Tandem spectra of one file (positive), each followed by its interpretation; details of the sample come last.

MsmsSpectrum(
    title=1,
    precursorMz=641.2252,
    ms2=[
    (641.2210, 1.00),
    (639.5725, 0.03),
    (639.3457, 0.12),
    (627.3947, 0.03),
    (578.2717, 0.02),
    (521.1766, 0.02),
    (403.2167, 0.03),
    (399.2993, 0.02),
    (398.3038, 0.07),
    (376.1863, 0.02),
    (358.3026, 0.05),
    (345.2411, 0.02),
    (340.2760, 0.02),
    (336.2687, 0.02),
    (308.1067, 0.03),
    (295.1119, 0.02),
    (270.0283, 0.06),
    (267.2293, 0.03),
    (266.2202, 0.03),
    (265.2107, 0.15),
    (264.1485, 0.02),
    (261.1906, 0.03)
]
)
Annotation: Best ion formula, uncertain: C28H42KO14+. This ion alone may not settle the call. Retention 21.4 min.

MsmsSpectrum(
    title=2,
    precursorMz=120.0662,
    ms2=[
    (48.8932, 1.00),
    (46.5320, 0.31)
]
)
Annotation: The ion is C4H10NO3+. May be an in-source fragment. Much of the strong signal is not assigned to this ion. Retention 21.5 min.

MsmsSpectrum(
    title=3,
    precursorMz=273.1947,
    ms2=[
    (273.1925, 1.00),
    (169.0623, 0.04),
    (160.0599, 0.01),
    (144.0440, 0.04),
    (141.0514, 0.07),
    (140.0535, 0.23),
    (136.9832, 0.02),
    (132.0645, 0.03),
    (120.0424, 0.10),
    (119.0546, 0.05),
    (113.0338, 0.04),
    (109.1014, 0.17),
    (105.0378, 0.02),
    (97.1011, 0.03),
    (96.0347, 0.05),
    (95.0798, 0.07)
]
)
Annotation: Low-mass fragments fit 109.1014 C8H13+, 97.1011 C7H13+. Retention 22.0 min.

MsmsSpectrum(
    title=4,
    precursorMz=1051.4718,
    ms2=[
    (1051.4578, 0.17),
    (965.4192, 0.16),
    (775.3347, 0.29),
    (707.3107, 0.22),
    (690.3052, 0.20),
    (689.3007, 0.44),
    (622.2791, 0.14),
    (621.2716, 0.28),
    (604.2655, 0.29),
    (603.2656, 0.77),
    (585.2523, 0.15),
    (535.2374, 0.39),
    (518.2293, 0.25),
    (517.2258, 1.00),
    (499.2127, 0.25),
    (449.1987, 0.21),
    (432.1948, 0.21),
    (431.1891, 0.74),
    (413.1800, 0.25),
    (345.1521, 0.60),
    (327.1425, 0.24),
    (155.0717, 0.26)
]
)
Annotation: Best ion formula, uncertain: C48H75O25+. This ion alone may not settle the call. Confidence 0.66. Retention 21.8 min.
Peaks: 327.1425 C16H23O7+ | 345.1521 C16H25O8+ | 413.1800 C20H29O9+ | 431.1891 C20H31O10+ | 603.2656 C28H43O14+ | 621.2716 C28H45O15+ | 707.3107 C32H51O17+ | 965.4192 C44H69O23+ loss of C4H6O2 | 1051.4578 C48H75O25+ precursor

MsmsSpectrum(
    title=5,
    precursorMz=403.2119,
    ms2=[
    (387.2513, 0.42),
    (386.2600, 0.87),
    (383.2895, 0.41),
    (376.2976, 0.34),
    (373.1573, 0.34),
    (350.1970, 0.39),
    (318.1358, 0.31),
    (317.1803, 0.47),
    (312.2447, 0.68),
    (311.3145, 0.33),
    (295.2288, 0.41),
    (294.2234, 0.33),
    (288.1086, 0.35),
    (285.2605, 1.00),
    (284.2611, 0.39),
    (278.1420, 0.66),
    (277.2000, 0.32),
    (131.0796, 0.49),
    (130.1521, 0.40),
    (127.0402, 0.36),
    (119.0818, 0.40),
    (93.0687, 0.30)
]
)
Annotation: Low-mass fragments fit 131.0796 C5H11N2O2+. Retention 22.3 min.

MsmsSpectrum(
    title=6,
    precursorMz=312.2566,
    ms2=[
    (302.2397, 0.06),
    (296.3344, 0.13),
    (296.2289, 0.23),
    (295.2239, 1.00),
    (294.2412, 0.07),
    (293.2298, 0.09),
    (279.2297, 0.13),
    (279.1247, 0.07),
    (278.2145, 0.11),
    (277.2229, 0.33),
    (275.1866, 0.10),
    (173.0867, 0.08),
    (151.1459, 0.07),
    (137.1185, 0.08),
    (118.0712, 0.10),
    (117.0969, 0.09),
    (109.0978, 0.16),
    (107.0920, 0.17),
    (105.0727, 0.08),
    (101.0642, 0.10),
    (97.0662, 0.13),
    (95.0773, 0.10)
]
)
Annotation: Low-mass fragments fit 97.0662 C6H9O+. Retention 21.9 min.

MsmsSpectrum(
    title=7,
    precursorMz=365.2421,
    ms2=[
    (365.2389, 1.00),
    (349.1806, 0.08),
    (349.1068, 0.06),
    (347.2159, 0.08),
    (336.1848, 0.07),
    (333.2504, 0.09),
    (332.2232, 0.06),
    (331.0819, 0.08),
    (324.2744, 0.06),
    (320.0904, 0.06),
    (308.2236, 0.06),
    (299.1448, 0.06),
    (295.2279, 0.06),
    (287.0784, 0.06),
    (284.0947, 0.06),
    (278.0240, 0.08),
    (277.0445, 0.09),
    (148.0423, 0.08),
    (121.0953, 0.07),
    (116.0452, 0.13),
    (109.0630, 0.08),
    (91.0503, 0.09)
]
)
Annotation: Low-mass fragments fit 121.0953 C4H13N2O2+. Retention 21.2 min.

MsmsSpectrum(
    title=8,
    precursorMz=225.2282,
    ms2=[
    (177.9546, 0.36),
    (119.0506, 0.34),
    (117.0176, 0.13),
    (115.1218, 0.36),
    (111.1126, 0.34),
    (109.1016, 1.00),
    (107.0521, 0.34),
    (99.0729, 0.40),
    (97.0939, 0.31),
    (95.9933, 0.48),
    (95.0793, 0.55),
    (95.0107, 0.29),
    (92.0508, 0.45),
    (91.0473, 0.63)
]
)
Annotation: Unknown. Retention 22.2 min.

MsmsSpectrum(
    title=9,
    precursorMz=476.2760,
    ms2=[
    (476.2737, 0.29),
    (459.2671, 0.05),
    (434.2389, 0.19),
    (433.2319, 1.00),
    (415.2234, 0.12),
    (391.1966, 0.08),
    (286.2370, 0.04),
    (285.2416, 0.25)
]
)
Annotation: Likely the lipid LPE 16:0 (C21H44NO7P, [M+Na]+). Confidence 0.82. Retention 22.2 min.
Peaks: 285.2416 C17H33O3+ | 286.2370 C16H32NO3+ | 415.2234 C19H37NaO6P+ loss of C2H7NO | 433.2319 C19H39NaO7P+ loss of C2H5N | 476.2737 C21H44NNaO7P+ precursor

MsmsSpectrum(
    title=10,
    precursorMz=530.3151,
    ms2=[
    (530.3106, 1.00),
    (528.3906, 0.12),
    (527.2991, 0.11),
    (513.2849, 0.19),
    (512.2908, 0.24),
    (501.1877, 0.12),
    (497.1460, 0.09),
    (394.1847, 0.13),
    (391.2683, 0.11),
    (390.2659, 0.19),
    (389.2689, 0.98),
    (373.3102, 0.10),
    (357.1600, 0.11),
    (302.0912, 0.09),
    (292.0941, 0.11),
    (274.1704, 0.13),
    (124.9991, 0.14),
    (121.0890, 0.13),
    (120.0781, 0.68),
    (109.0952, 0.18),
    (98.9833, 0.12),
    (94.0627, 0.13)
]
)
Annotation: Neutral losses: NH3 to 513.2849. Retention 22.0 min.

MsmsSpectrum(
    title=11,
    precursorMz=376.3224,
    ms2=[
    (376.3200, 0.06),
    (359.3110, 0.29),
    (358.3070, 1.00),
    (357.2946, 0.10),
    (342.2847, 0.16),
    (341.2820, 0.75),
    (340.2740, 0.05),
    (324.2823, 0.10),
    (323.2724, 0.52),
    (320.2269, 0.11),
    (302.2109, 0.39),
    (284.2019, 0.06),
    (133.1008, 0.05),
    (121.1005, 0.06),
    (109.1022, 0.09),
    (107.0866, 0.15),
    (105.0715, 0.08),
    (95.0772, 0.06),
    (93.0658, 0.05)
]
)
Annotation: [M+H]+ of C24H41NO2; a weak lead is CC(CCC(N)=O)C1CCC2C3CCC4CC(O)CCC4(C)C3CCC12C or something close to it. Confidence 0.51. Retention 21.4 min.
Peaks: 107.0866 C8H11+ | 109.1022 C8H13+ | 121.1005 C9H13+ | 133.1008 C10H13+ | 323.2724 C24H35+ loss of 2 H2O + NH3 | 341.2820 C24H37O+ loss of H2O + NH3 | 358.3070 C24H40NO+ loss of H2O | 376.3200 C24H42NO2+ precursor
Chance of each structure for C24H41NO2 [M+H]+: CC(CCC(N)=O)C1CCC2C3CCC4CC(O)CCC4(C)C3CCC12C, p=0.36 | CC(CCC(N)=O)C1CCC2C3C(O)CC4CCCCC4(C)C3CCC12C, p=0.17 | other, p=0.47

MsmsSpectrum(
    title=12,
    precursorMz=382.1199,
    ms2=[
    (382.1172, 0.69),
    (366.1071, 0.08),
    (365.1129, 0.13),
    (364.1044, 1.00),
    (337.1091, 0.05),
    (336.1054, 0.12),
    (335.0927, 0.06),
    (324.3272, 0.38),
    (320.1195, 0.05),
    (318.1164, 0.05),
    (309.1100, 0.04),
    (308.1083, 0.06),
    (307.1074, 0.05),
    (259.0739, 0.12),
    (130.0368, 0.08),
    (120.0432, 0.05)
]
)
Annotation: C23H16N3O3+; most likely C23H15N3O3 as [M+H]+. No structure assigned. This scan alone may not settle the call. Confidence 0.82. Retention 21.9 min.
Peaks: 120.0432 C7H6NO+ | 259.0739 C18H11O2+ | 308.1083 C22H14NO+ loss of CH2N2O2 | 320.1195 C22H14N3+ loss of CH2O3 | 364.1044 C23H14N3O2+ loss of H2O | 382.1172 C23H16N3O3+ precursor

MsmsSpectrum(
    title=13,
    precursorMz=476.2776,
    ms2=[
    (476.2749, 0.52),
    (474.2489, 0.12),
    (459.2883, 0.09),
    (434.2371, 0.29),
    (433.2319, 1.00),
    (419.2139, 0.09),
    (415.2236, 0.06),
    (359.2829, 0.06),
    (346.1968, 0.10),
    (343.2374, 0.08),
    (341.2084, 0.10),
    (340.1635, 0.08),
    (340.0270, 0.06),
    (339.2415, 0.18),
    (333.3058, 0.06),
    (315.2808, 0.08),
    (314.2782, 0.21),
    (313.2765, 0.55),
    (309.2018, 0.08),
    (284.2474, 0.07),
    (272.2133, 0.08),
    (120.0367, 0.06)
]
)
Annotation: Likely the lipid LPE 16:0 (C21H44NO7P, [M+Na]+). Confidence 0.79. Retention 21.3 min.
Peaks: 415.2236 C19H37NaO6P+ loss of C2H7NO | 419.2139 C18H37NaO7P+ loss of C3H7N | 433.2319 C19H39NaO7P+ loss of C2H5N | 476.2749 C21H44NNaO7P+ precursor

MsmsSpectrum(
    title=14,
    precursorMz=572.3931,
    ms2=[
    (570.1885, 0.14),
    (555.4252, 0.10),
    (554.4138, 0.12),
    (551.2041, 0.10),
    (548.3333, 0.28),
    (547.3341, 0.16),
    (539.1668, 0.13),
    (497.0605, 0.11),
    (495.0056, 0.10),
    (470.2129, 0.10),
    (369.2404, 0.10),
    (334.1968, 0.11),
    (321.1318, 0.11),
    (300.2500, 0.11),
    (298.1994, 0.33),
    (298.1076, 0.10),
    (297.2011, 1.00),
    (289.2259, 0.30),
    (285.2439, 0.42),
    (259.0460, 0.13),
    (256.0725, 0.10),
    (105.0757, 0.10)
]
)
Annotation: Formula candidates: C34H54NO6+ (57% of fragment height). Retention 22.6 min.

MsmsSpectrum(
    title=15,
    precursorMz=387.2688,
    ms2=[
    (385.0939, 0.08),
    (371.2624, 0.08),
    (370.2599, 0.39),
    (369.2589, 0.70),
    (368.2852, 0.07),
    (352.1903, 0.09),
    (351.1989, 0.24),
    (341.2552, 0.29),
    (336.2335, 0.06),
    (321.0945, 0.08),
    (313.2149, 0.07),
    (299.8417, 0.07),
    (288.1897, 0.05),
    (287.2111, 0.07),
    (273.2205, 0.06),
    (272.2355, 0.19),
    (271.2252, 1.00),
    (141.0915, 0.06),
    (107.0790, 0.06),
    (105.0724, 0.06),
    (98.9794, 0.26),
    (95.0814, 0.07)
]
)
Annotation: Neutral losses: H2O to 369.2589. Formula candidates: C20H39N2O3S+ (53% of fragment height). Retention 21.6 min.

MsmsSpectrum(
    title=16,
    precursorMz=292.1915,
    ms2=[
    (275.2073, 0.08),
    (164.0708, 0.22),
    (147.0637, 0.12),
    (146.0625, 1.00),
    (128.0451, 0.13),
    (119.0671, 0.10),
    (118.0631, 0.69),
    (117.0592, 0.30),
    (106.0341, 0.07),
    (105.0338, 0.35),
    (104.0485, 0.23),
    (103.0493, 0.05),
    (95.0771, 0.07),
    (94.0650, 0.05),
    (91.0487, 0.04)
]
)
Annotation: Best ion formula, uncertain: C17H26NO3+. Confidence 0.58. Retention 22.4 min.
Peaks: 94.0650 C6H8N+ | 104.0485 C7H6N+ | 105.0338 C7H5O+ | 118.0631 C8H8N+ | 164.0708 C9H10NO2+

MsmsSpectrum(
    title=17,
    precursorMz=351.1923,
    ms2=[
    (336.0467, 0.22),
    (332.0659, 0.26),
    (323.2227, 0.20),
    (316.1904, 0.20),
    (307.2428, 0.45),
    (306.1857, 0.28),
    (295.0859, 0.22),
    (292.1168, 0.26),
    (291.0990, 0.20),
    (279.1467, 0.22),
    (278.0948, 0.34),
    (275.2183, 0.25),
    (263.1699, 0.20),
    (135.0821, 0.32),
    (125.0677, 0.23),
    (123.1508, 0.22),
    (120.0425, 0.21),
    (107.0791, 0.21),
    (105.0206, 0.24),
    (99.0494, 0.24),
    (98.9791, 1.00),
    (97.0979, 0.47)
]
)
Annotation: Neutral losses: C3H9N to 292.1168. Low-mass fragments fit 107.0791 C3H11N2O2+. Retention 21.5 min.

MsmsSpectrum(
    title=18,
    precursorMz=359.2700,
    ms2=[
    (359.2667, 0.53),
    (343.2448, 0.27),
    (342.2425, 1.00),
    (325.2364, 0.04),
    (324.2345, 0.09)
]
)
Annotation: Neutral losses: NH3 to 342.2425. Formula candidates: C22H35N2O2+ (52% of fragment height). The first would be C22H34N2O2 as [M+H]+. Under C22H35N2O2+: fragment formulas: 342.2425 C22H32NO2+, 324.2345 C22H30NO+. Retention 21.3 min.

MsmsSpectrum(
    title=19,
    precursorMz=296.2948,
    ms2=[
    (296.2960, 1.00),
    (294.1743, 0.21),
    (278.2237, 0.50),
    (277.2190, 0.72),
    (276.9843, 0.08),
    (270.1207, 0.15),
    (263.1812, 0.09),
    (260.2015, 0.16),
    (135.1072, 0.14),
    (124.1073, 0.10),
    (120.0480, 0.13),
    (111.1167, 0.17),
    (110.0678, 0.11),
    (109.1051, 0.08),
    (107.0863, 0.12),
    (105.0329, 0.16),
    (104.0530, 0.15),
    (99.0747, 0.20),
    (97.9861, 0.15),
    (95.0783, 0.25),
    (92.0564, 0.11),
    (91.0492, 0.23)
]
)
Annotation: Low-mass fragments fit 111.1167 C8H15+. Retention 21.6 min.

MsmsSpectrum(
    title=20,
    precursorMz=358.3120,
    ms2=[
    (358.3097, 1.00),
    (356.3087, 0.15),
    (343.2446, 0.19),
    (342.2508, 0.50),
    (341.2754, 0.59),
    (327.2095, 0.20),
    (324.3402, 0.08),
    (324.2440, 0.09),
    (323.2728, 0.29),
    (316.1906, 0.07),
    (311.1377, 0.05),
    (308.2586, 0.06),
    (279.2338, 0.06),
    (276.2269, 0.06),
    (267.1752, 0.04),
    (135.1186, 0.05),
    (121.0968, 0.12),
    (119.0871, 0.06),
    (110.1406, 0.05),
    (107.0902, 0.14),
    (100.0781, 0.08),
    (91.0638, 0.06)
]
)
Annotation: Best ion formula, uncertain: C24H40NO+. This ion alone may not settle the call. Much of the strong signal is not assigned to this ion. Retention 21.4 min.

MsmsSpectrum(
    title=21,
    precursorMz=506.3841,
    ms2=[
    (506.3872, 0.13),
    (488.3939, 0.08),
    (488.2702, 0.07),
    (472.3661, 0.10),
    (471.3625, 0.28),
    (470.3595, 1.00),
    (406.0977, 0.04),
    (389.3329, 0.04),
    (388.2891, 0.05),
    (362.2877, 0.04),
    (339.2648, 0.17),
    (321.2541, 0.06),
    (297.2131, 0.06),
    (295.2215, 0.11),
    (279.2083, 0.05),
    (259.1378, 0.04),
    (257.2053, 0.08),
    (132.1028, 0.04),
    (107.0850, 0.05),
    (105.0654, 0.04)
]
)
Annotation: C30H52NO5+; most likely C30H51NO5 as [M+H]+. No structure assigned. Likely class: Steroids and steroid derivatives. Confidence 0.86. Retention 21.2 min.
Peaks: 107.0850 C8H11+ | 132.1028 C6H14NO2+ | 362.2877 C19H40NO5+ | 470.3595 C30H48NO3+ loss of 2 H2O | 506.3872 C30H52NO5+ precursor
Chance of each structure for C30H51NO5 [M+H]+: leucinodeoxycholic acid, CC(C)CC(NC(=O)CCC(C)C1CCC2C3CCC4CC(O)CCC4(C)C3CC(O)C12C)C(=O)O, p=0.20 | COC(=O)C(NC(=O)CCC(C)C1CCC2C3C(O)CC4CC(O)CCC4(C)C3CCC12C)C(C)C, p=0.06 | CC(CCC(=O)NCCCCCC(=O)O)C1CCC2C3C(O)CC4CC(O)CCC4(C)C3CCC12C, p=0.05 | CC(C)C(CC(=O)O)NC(=O)CCC(C)C1CCC2C3C(O)CC4CC(O)CCC4(C)C3CCC12C, p=0.04 | CC(C)CC(NC(=O)CCC(C)C1CCC2C3CC(O)C4CC(O)CCC4(C)C3CCC12C)C(=O)O (in silico), p=0.03 | other, p=0.62

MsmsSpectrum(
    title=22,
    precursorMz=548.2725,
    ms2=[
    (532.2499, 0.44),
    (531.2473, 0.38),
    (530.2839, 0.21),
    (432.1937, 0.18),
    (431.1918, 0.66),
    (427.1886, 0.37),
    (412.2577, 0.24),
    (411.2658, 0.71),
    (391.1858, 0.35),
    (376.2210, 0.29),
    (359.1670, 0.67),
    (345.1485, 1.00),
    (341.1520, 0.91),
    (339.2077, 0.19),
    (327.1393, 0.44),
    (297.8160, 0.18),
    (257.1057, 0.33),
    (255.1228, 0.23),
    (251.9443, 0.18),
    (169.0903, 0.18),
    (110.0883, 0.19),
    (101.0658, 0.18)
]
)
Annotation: Neutral losses: NH3 to 531.2473. Formula candidates: C31H38N3O6+ (82% of fragment height). Retention 21.7 min.

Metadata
Organism or sample type: Bacteria (unidentified marine isolate)
Mass spectrometer: micrOTOF-Q II
Extract: ethyl acetate
Material: bacterial culture extract
Medium: A1 liquid medium
Insecticidal activity class: B
Method: C18 reverse phase, ESI positive, micrOTOF-Q II
Data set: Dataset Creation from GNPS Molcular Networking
Tags: Marine, Bacteria
MassIVE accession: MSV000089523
